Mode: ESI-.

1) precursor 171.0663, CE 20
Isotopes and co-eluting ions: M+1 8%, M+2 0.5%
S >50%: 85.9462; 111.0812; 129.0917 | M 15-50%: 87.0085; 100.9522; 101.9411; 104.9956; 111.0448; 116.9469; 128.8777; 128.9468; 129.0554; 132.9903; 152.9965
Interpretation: Ion formula C8H11O4-; adduct and structure open. Much of the strong signal is not assigned to this ion. Observed at 10.9 min.

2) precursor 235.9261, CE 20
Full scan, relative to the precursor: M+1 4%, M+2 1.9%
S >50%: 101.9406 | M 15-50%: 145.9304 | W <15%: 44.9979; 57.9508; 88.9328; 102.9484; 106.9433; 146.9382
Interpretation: Likely inorganic or metal-containing ion. Estimated probability 0.80. Observed at 10.9 min.

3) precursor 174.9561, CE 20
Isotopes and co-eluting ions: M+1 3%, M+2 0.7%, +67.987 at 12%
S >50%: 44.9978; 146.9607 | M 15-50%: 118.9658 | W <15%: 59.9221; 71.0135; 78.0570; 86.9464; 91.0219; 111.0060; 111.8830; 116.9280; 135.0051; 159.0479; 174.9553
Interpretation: Likely inorganic or metal-containing ion. Estimated probability 0.80. Observed at 10.9 min.

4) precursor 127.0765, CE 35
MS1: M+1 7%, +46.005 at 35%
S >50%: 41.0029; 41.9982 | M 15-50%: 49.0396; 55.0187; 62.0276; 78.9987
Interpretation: C7H11O2-; most likely C7H12O2 as [M-H]-. No structure assigned. Much of the strong signal is not assigned to this ion. Observed at 10.9 min.

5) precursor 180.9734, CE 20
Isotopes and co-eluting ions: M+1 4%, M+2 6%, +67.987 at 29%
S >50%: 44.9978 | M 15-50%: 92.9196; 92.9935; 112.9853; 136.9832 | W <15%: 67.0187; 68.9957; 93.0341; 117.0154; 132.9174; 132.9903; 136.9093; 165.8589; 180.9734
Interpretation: Likely inorganic or metal-containing ion. Estimated probability 0.80. Observed at 10.9 min.

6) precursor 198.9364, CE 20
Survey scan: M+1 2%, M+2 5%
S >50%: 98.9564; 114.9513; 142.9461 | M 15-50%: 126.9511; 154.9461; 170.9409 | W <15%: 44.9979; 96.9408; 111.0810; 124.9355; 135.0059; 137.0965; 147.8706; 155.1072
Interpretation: Likely inorganic or metal-containing ion. Estimated probability 0.80. Observed at 10.9 min.

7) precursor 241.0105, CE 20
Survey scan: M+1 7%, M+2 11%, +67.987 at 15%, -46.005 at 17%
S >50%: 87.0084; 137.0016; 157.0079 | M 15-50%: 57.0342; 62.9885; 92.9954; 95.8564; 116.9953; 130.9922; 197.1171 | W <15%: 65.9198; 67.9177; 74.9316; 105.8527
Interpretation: Ion formula C6H4F7O2-; adduct and structure open. Much of the strong signal is not assigned to this ion. Observed at 10.9 min.

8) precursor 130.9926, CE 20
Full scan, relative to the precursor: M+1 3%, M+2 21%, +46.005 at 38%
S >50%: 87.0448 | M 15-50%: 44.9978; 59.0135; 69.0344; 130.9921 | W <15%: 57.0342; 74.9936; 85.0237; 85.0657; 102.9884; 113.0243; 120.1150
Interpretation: No confident formula. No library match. Observed at 10.9 min.

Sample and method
Sample origin: Homo sapiens
Acquired on: Thermo Orbitrap Fusion Lumos Tribrid
Preparation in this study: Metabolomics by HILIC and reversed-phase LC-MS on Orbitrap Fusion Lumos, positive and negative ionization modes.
Material: CAR-T cells
Method: reversed-phase negative mode
Health: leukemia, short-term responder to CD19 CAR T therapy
Treatment: rapamycin (mTOR inhibitor)
Study: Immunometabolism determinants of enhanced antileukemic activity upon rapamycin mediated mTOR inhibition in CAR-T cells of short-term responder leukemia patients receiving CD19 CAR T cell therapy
